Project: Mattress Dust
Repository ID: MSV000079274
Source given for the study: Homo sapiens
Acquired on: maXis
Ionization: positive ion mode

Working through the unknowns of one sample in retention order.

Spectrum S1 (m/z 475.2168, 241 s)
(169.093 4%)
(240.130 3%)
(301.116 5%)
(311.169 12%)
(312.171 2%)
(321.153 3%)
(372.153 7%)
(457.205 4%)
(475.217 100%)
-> Losses from the precursor: H2O to 457.205.

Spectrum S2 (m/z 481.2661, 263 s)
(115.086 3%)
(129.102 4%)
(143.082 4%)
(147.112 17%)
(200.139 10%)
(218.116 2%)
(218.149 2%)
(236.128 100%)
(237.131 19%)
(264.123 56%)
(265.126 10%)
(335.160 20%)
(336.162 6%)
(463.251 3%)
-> Formula candidates: C23H37N4O7+, score 0.08.

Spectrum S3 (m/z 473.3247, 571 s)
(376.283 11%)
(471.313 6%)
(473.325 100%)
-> Best ion formula, uncertain: C24H50KO6+. This ion alone may not settle the call.

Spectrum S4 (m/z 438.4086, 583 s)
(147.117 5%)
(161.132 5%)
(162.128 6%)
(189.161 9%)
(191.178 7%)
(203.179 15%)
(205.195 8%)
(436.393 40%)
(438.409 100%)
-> Formula candidates: C31H52N+, score 0.43. Small ions: 161.132 C12H17+, 147.117 C11H15+.

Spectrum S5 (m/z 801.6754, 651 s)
(184.071 6%)
(257.188 5%)
(365.321 7%) [C27H41+]
(383.328 21%)
(384.334 11%)
(401.340 100%) [C27H45O2+]
(402.343 28%)
-> [2M+H]+ of C27H44O2; probably 7-Oxocholesterol, CC(C)CCCC(C)C1CCC2C3C(=O)C=C4CC(O)CCC4(C)C3CCC12C or a near isomer. This ion alone may not settle the call.
